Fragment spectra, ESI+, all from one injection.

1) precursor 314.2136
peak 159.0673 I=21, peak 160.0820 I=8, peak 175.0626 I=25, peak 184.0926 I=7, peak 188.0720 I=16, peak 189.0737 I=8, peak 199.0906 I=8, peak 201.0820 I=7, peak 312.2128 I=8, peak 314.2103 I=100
Composition C20H28NO2+; not identified further. This scan alone may not settle the call. Retention time: 325 s.

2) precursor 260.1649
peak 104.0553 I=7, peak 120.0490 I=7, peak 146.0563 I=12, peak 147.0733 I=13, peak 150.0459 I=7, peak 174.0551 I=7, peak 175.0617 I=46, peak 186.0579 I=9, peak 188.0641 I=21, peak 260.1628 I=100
Tentatively 2-heptyl-3-hydroxy-4(1H)-Quinolone, CCCCCCCc1nc2ccccc2c(O)c1O (C16H21NO2, [M+H]+). Retention time: 327 s.

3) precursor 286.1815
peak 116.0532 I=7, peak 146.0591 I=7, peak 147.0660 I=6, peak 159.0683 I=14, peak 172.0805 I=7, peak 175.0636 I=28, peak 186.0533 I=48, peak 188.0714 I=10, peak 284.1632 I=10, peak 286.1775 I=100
Ion formula probably C18H24NO2+. Estimated probability 0.58. Retention time: 329 s.
Structure candidates for C18H23NO2 [M+H]+, most likely first: 1-hydroxy-2-(non-1-en-1-yl)quinolin-4-one, CCCCCCCC=Cc1cc(=O)c2ccccc2n1O (31%); 1-hydroxy-2-[(E)-non-2-enyl]quinolin-4-one, CCCCCCC=CCc1cc(=O)c2ccccc2n1O (4%); other (65%)
Annotated peaks: 146.0591: C9H8NO+; 186.0533: C11H8NO2+; 188.0714: C11H10NO2+; 286.1775: precursor

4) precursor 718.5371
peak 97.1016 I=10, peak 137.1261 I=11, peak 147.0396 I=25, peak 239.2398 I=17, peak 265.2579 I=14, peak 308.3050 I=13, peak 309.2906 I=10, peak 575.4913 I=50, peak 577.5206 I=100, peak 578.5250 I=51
Likely formula C39H76NO8P ([M+H]+, ion C39H77NO8P+). Likely class: Glycerophospholipids. Estimated probability 0.80. Retention time: 329 s.
Annotated peaks: 97.1016: C7H13+; 577.5206: C37H69O4+; 578.5250: C33H73NO4P+

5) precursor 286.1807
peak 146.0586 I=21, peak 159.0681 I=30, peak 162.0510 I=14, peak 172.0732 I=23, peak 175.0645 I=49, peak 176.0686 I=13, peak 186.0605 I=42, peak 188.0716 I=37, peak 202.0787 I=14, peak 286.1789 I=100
Likely formula C18H23NO2 ([M+H]+, ion C18H24NO2+). Estimated probability 0.79. Retention time: 331 s.
Structure candidates for C18H23NO2 [M+H]+, most likely first: CCCCCC=CCc1c(C)c(O)c2ccccc2[n+]1[O-] (19%); 1-hydroxy-2-(non-1-en-1-yl)quinolin-4-one, CCCCCCCC=Cc1cc(=O)c2ccccc2n1O (5%); 1-hydroxy-2-[(E)-non-2-enyl]quinolin-4-one, CCCCCCC=CCc1cc(=O)c2ccccc2n1O (3%); other (73%)
Annotated peaks: 146.0586: C9H8NO+; 188.0716: C11H10NO2+; 286.1789: precursor

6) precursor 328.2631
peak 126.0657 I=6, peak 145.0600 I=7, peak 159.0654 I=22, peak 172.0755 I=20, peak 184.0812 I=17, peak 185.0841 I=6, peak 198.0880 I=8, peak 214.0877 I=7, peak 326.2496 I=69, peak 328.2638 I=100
Ion formula probably C22H34NO+. This scan alone may not settle the call. Retention time: 331 s.

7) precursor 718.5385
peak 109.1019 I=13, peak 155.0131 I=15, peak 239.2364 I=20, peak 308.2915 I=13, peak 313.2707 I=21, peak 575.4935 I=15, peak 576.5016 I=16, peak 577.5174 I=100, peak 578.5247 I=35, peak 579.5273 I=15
Likely formula C39H76NO8P ([M+H]+, ion C39H77NO8P+). Estimated probability 0.98. Retention time: 331 s.
Annotated peaks: 109.1019: C8H13+; 239.2364: C16H31O+; 308.2915: C20H38NO+; 313.2707: C19H37O3+; 576.5016: C36H66NO4+; 577.5174: C37H69O4+; 578.5247: C33H73NO4P+

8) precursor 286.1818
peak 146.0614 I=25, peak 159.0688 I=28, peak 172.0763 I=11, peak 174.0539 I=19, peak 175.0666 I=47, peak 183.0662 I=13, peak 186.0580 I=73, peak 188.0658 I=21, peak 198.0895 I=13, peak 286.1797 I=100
Likely formula C18H23NO2 ([M+H]+, ion C18H24NO2+). Retention time: 333 s.

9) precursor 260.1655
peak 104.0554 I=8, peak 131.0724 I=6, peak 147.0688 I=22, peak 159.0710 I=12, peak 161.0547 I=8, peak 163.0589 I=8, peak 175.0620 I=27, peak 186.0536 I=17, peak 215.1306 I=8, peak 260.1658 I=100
Tentatively 2-heptyl-3-hydroxy-4(1H)-Quinolone, CCCCCCCc1nc2ccccc2c(O)c1O or a related isomer (C16H21NO2, [M+H]+). Retention time: 333 s.

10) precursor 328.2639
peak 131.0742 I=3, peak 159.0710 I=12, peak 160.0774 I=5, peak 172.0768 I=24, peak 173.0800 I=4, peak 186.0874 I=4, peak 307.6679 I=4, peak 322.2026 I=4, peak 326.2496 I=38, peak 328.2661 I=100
Ion formula probably C22H34NO+. This scan alone may not settle the call. Retention time: 334 s.

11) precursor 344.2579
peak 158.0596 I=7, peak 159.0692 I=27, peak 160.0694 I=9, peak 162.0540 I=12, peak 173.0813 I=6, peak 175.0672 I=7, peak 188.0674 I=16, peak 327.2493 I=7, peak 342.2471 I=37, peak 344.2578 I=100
Ion formula probably C22H34NO2+. This scan alone may not settle the call. Retention time: 334 s.

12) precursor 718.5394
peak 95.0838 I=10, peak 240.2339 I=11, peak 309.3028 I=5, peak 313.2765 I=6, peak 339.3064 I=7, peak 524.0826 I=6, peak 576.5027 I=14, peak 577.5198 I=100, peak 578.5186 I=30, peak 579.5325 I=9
Likely formula C39H76NO8P ([M+H]+, ion C39H77NO8P+). Estimated probability 0.97. Retention time: 338 s.
Annotated peaks: 95.0838: C7H11+; 240.2339: C15H30NO+; 339.3064: C25H39+; 577.5198: C37H69O4+

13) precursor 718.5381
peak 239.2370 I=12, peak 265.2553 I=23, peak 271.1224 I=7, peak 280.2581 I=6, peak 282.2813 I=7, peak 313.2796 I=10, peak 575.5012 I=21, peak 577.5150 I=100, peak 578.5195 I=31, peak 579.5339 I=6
Tentatively the lipid PE 34:1 (C39H76NO8P, [M+H]+). Estimated probability 0.69. Retention time: 340 s.
Annotated peaks: 239.2370: C16H31O+; 265.2553: C18H33O+; 282.2813: C18H36NO+; 577.5150: C37H69O4+; 579.5339: C37H71O4+

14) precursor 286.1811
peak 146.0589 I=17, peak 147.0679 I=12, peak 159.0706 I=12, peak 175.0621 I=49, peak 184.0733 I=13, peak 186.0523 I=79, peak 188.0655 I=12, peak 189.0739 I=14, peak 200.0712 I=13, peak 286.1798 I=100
Likely formula C18H23NO2 ([M+H]+, ion C18H24NO2+). Retention time: 341 s.

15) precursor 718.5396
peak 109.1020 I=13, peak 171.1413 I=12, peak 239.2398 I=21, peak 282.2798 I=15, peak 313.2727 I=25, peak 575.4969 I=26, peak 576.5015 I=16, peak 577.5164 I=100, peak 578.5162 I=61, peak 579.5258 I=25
Likely formula C39H76NO8P ([M+H]+, ion C39H77NO8P+). Estimated probability 0.97. Retention time: 342 s.
Annotated peaks: 109.1020: C8H13+; 282.2798: C18H36NO+; 313.2727: C19H37O3+; 576.5015: C36H66NO4+; 577.5164: C37H69O4+; 578.5162: C36H68NO4+

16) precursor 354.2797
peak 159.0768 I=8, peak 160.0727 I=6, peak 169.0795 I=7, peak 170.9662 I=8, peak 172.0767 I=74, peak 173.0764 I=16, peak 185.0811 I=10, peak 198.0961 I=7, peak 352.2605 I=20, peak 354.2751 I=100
Ion formula probably C24H36NO+. This scan alone may not settle the call. Estimated probability 0.83. Retention time: 342 s.
Annotated peaks: 172.0767: C11H10NO+; 354.2751: precursor

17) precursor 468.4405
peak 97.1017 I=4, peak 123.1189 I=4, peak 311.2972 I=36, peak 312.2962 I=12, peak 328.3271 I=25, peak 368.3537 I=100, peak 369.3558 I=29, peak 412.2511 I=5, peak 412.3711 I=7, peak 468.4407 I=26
Tentatively CCCCCCCCCCCCCCCCCC(=O)OCCN1C(C)(C)CC(O)CC1(C)C or a related isomer (C29H57NO3, [M+H]+). This scan alone may not settle the call. Estimated probability 0.61. Retention time: 343 s.
Structure candidates for C29H57NO3 [M+H]+, most likely first: CCCCCCCCCCCCCCCCCC(=O)OCCN1C(C)(C)CC(O)CC1(C)C (61%); other (39%)
Annotated peaks: 97.1017: C7H13+; 311.2972: C20H39O2+; 368.3537: C23H46NO2+; 468.4407: precursor

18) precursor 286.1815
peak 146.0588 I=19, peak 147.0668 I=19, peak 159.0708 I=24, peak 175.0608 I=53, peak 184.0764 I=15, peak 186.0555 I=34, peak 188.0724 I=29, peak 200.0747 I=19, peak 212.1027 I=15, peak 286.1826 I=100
Ion formula probably C18H24NO2+. Estimated probability 0.61. Retention time: 344 s.
Structure candidates for C18H23NO2 [M+H]+, most likely first: 1-hydroxy-2-(non-1-en-1-yl)quinolin-4-one, CCCCCCCC=Cc1cc(=O)c2ccccc2n1O (14%); other (86%)
Annotated peaks: 146.0588: C9H8NO+; 184.0764: C12H10NO+; 186.0555: C11H8NO2+; 188.0724: C11H10NO2+; 286.1826: precursor

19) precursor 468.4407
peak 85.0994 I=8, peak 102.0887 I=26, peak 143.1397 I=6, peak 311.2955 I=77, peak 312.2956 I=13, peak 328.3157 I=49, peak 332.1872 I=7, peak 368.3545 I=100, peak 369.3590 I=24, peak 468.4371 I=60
Tentatively CCCCCCCCCCCCCCCCCC(=O)OCCN1C(C)(C)CC(O)CC1(C)C or a related isomer (C29H57NO3, [M+H]+). This scan alone may not settle the call. Estimated probability 0.70. Retention time: 345 s.
Structure candidates for C29H57NO3 [M+H]+, most likely first: CCCCCCCCCCCCCCCCCC(=O)OCCN1C(C)(C)CC(O)CC1(C)C (70%); other (30%)
Annotated peaks: 85.0994: C6H13+; 311.2955: C20H39O2+; 368.3545: C23H46NO2+; 468.4371: precursor

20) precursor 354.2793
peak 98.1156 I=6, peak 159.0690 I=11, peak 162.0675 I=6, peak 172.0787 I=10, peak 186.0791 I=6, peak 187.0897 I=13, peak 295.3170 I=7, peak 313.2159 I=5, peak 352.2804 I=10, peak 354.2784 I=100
Ion formula probably C24H36NO+. This scan alone may not settle the call. Retention time: 346 s.

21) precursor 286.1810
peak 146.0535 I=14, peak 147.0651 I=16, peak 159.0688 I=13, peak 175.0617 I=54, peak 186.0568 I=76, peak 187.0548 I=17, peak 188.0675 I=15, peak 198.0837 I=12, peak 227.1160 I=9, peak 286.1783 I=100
Ion formula probably C18H24NO2+. Estimated probability 0.58. Retention time: 346 s.
Structure candidates for C18H23NO2 [M+H]+, most likely first: 1-hydroxy-2-(non-1-en-1-yl)quinolin-4-one, CCCCCCCC=Cc1cc(=O)c2ccccc2n1O (37%); other (63%)
Annotated peaks: 186.0568: C11H8NO2+; 286.1783: precursor

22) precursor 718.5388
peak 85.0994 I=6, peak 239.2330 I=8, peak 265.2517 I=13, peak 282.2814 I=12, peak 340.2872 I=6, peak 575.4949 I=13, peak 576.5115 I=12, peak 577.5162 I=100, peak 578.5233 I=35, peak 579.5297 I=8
Likely the lipid PE 34:1 (C39H76NO8P, [M+H]+). Estimated probability 0.73. Retention time: 348 s.
Annotated peaks: 85.0994: C6H13+; 265.2517: C18H33O+; 282.2814: C18H36NO+; 340.2872: C20H38NO3+; 576.5115: C33H71NO4P+; 577.5162: C37H69O4+; 578.5233: C33H73NO4P+

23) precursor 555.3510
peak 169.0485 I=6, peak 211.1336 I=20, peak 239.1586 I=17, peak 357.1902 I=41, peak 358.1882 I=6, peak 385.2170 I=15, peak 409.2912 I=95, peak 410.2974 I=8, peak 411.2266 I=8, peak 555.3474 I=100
Tentatively CCCCCCCCCC(CC(=O)O)OC(=O)CC(CCCCCCC)OC1OC(C)C(O)C(O)C1O or a related isomer (C28H52O9, [M+Na]+). Likely class: Fatty Acyls. Estimated probability 0.51. Retention time: 352 s.
Structure candidates for C28H52O9 [M+Na]+, most likely first: CCCCCCCCCC(CC(=O)O)OC(=O)CC(CCCCCCC)OC1OC(C)C(O)C(O)C1O (40%); CCCCCCCCCC(CC(=O)OC(CCCCCCC)CC(=O)O)OC1OC(C)C(O)C(O)C1O (15%); other (45%)
Annotated peaks: 211.1336: C12H19O3+; 385.2170: C18H34NaO7+; 409.2912: C22H42NaO5+; 555.3474: precursor

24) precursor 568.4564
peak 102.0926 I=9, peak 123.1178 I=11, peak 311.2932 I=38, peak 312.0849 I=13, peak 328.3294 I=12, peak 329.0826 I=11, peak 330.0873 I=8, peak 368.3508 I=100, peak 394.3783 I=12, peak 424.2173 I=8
Likely formula C33H61NO6 ([M+H]+, ion C33H62NO6+). This scan alone may not settle the call. Estimated probability 0.79. Retention time: 352 s.
Structure candidates for C33H61NO6 [M+H]+, most likely first: CCCCCCCCCCCCCCCCCC(=O)OCCN1C(C)(C)CC(OC(=O)CCC(=O)O)CC1(C)C (in silico) (15%); other (85%)
Annotated peaks: 102.0926: C5H12NO+; 123.1178: C9H15+; 311.2932: C20H39O2+; 368.3508: C23H46NO2+

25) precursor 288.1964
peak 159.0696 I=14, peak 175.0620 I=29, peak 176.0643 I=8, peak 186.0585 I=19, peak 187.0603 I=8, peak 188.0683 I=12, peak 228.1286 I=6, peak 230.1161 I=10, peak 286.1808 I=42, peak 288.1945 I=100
Composition C18H26NO2+; not identified further. Retention time: 354 s.

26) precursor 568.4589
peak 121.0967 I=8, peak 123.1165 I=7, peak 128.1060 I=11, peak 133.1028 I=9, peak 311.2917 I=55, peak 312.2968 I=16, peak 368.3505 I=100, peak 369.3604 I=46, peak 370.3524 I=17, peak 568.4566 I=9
Likely formula C33H61NO6 ([M+H]+, ion C33H62NO6+). Estimated probability 0.80. Retention time: 354 s.
Structure candidates for C33H61NO6 [M+H]+, most likely first: CCCCCCCCCCCCCCCCCC(=O)OCCN1C(C)(C)CC(OC(=O)CCC(=O)O)CC1(C)C (in silico) (21%); other (79%)
Annotated peaks: 123.1165: C9H15+; 128.1060: C7H14NO+; 133.1028: C10H13+; 311.2917: C20H39O2+; 368.3505: C23H46NO2+; 568.4566: precursor

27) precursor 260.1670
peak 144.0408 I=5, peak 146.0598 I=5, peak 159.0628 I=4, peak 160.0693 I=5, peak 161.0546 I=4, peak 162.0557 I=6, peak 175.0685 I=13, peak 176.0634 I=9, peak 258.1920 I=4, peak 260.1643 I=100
Ion formula probably C16H22NO2+. Retention time: 356 s.

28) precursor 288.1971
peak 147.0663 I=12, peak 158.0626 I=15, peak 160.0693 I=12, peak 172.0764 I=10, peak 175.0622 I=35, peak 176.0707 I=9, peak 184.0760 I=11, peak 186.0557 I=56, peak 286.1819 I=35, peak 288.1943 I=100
Composition C18H26NO2+; not identified further. This scan alone may not settle the call. Retention time: 356 s.

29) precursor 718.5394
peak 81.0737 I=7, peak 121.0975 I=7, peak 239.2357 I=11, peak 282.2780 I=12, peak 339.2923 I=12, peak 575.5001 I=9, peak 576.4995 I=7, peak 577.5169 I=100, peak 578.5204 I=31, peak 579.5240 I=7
Likely formula C39H76NO8P ([M+H]+, ion C39H77NO8P+). Estimated probability 0.99. Retention time: 358 s.
Annotated peaks: 239.2357: C16H31O+; 282.2780: C18H36NO+; 576.4995: C36H66NO4+; 577.5169: C37H69O4+

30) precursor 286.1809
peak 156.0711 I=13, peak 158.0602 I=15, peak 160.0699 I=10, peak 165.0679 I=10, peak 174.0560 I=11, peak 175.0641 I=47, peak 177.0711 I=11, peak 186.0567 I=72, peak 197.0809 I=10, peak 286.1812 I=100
Ion formula probably C18H24NO2+. Estimated probability 0.52. Retention time: 362 s.
Annotated peaks: 158.0602: C10H8NO+; 174.0560: C10H8NO2+; 186.0567: C11H8NO2+; 286.1812: precursor

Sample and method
Organism: Pseudomonas aeruginosa
Mass spectrometer: microTOF LC
Sample: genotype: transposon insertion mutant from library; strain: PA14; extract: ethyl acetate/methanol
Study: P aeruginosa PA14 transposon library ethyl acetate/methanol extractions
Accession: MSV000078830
